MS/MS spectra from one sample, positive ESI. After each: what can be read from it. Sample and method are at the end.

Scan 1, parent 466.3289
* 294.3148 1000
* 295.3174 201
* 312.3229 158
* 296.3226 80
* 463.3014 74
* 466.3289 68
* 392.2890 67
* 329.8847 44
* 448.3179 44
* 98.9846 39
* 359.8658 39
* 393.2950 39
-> Probably LPE O-18:1, C23H48NO6P, as [M+H]+. A better scan would help confirm this. Eluted at 432 s.
Peaks: 466.3289 = precursor; 448.3179 = C23H47NO5P+ (H2O lost); 294.3148 = C20H40N+

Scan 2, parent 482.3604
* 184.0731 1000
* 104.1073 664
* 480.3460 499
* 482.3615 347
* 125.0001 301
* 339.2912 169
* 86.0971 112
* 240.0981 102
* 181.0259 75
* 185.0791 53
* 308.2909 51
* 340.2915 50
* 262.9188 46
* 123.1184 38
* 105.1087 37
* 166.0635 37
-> Probably LPC O-16:0, C24H52NO6P, as [M+H]+. Eluted at 399 s.
Peaks: 482.3615 = precursor; 339.2912 = C21H39O3+; 184.0731 = C5H15NO4P+; 181.0259 = C5H10O5P+; 125.0001 = C2H6O4P+; 104.1073 = C5H14NO+; 86.0971 = C5H12N+

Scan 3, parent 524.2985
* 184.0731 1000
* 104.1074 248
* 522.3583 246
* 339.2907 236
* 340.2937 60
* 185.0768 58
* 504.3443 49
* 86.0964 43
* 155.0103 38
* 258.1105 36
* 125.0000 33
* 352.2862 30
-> Tentatively the lipid LPS 18:1 (C24H46NO9P, [M+H]+). Eluted at 395 s.
Peaks: 339.2907 = C21H39O3+; 184.0731 = C5H15NO4P+; 104.1074 = C5H14NO+; 86.0964 = C5H12N+

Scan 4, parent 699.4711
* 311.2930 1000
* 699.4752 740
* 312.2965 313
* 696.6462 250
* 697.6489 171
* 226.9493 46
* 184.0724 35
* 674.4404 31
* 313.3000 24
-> Best ion formula, uncertain: C37H68N2O8P+. Eluted at 536 s.
Peaks: 699.4752 = precursor; 311.2930 = C20H39O2+

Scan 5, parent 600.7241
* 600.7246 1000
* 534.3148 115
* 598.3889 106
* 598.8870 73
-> Reads as inorganic or metal-containing ion. A better scan would help confirm this. Eluted at 546 s.

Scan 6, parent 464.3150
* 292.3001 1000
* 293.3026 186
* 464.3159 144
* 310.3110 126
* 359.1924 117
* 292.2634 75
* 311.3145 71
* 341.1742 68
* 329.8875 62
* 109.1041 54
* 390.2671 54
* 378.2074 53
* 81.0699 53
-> Probably LPE O-18:2, C23H46NO6P, as [M+H]+. A better scan would help confirm this. Eluted at 406 s.
Peaks: 464.3159 = precursor; 310.3110 = C20H40NO+; 292.3001 = C20H38N+; 292.2634 = C19H34NO+; 81.0699 = C6H9+

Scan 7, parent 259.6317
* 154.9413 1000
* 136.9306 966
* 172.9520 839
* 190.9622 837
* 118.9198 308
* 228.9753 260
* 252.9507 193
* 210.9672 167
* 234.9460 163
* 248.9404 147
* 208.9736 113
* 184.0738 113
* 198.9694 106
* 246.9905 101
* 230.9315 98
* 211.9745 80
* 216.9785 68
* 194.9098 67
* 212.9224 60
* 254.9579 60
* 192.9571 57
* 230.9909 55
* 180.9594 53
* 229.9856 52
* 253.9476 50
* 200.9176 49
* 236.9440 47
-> Reads as inorganic or metal-containing ion. Eluted at 397 s.

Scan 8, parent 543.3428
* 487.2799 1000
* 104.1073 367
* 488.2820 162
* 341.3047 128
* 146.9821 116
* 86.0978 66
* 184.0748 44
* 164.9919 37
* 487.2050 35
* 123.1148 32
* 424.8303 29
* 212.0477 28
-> Probably LPS 18:0, C24H48NO9P, as [M+NH4]+. This ion alone may not settle the call. Eluted at 428 s.
Peaks: 487.2799 = C20H44N2O9P+ (C4H8 lost); 341.3047 = C21H41O3+; 104.1073 = C5H14NO+

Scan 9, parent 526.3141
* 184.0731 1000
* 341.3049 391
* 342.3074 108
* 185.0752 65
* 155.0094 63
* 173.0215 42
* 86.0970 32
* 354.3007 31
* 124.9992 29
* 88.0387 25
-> Tentatively the lipid LPS 18:0 (C24H48NO9P, [M+H]+). Eluted at 417 s.
Peaks: 341.3049 = C21H41O3+; 184.0731 = C5H15NO4P+; 173.0215 = C3H10O6P+

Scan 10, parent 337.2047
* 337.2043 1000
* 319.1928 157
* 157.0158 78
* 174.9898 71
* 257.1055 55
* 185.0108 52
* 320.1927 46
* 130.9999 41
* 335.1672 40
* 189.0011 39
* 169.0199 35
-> Best ion formula, uncertain: C19H30ClN2O+. A better scan would help confirm this. Eluted at 481 s.

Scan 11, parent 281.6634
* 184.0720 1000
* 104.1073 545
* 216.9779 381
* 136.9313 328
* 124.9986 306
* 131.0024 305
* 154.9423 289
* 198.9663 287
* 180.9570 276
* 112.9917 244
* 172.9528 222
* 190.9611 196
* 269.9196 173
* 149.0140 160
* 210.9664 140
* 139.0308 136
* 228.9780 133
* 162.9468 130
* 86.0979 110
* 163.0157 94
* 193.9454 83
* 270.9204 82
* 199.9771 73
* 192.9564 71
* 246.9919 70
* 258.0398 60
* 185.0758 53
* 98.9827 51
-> Reads as inorganic or metal-containing ion. A better scan would help confirm this. Eluted at 427 s.

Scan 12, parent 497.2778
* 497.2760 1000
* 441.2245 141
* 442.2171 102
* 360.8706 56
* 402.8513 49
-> Best ion formula, uncertain: C24H41N4O5S+. A better scan would help confirm this. Eluted at 465 s.

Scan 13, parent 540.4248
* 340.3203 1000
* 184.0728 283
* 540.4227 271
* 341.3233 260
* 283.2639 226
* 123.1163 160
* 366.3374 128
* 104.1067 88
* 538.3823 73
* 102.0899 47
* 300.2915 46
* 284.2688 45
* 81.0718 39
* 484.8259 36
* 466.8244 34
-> C31H58NO6+; most likely C31H57NO6 as [M+H]+. No structure assigned. Likely class: Fatty Acyls. A better scan would help confirm this. Eluted at 443 s.
Peaks: 540.4227 = precursor; 366.3374 = C23H44NO2+; 340.3203 = C21H42NO2+; 300.2915 = C18H38NO2+; 283.2639 = C18H35O2+; 184.0728 = C9H12O4+•; 123.1163 = C9H15+; 104.1067 = C5H14NO+
Ranked candidates for C31H57NO6 [M+H]+: CCCCCCCCCCCCCCCC(=O)OCCN1C(C)(C)CC(OC(=O)CCC(=O)O)CC1(C)C (in silico) 0.18; other 0.82

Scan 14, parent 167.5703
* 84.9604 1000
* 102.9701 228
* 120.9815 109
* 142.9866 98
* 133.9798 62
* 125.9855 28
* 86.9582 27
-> Reads as inorganic or metal-containing ion. Eluted at 407 s.

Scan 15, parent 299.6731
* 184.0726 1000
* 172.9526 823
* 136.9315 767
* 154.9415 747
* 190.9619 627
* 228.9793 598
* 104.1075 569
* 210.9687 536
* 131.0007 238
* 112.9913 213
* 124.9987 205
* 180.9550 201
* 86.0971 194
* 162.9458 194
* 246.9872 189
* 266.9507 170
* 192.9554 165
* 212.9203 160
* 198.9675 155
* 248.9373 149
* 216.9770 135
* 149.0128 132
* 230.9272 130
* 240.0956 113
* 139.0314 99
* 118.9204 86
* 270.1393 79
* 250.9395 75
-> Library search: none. No confident formula. Eluted at 423 s.

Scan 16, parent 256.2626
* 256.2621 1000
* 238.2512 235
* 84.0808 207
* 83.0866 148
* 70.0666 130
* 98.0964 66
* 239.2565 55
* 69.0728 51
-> Composition C16H34NO+; not identified further. A better scan would help confirm this. Eluted at 520 s.

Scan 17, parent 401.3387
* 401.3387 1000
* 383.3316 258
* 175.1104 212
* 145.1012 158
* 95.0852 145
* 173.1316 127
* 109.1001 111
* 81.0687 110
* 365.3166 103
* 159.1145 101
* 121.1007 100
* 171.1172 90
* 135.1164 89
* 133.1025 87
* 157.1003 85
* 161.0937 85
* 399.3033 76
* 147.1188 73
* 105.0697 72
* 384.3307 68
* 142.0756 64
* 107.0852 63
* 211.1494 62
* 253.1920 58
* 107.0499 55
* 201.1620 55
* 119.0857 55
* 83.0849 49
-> C27H45O2+; most likely C27H44O2 as [M+H]+. No structure assigned. Likely class: Steroids and steroid derivatives. Eluted at 533 s.
Peaks: 401.3387 = precursor; 383.3316 = C27H43O+ (H2O lost); 211.1494 = C16H19+; 173.1316 = C13H17+; 171.1172 = C13H15+; 157.1003 = C12H13+; 145.1012 = C11H13+; 135.1164 = C10H15+; 133.1025 = C10H13+; 121.1007 = C9H13+; 119.0857 = C9H11+; 107.0852 = C8H11+; 107.0499 = C7H7O+; 105.0697 = C8H9+; 95.0852 = C7H11+; 83.0849 = C6H11+
Ranked candidates for C27H44O2 [M+H]+: 7-Oxocholesterol, CC(C)CCCC(C)C1CCC2C3C(=O)C=C4CC(O)CCC4(C)C3CCC12C 0.22; alfacalcidol, C=C1C(=CC=C2CCCC3(C)C2CCC3C(C)CCCC(C)C)CC(O)CC1O 0.05; CC(C)CCCC(C)C1CCC2C3C(=O)C=C4CCCC(O)C4(C)C3CCC12C 0.04; CC(C)CCCC(C)C1CCC2C3C(O)CC4=CCC(=O)CC4(C)C3CCC12C 0.03; CC(C)CCCC(C)C1CCC2C3CC(=O)C4=CC(O)CCC4(C)C3CCC12C (in silico) 0.03; other 0.63

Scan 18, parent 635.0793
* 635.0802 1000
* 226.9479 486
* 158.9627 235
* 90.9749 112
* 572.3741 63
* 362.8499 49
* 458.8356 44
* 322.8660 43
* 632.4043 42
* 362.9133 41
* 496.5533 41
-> Reads as inorganic or metal-containing ion. Eluted at 557 s.

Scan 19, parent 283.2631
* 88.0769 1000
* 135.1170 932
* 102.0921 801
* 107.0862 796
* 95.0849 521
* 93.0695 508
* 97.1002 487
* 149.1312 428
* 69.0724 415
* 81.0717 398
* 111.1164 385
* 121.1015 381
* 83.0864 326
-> C18H35O2+; most likely C18H34O2 as [M+H]+. No structure assigned. Eluted at 509 s.
Peaks: 135.1170 = C10H15+; 121.1015 = C9H13+; 111.1164 = C8H15+; 107.0862 = C8H11+; 97.1002 = C7H13+; 95.0849 = C7H11+; 93.0695 = C7H9+; 83.0864 = C6H11+

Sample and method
Source: Mus musculus
Instrument: impact
Preparation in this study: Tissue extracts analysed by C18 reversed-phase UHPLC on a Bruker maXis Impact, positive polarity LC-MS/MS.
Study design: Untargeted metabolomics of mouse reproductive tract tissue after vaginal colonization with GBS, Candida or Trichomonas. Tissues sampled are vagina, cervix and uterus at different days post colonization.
Sample metadata: method: C18 RP-UHPLC positive maXis Impact; treatment: GBS colonization; material: cervix
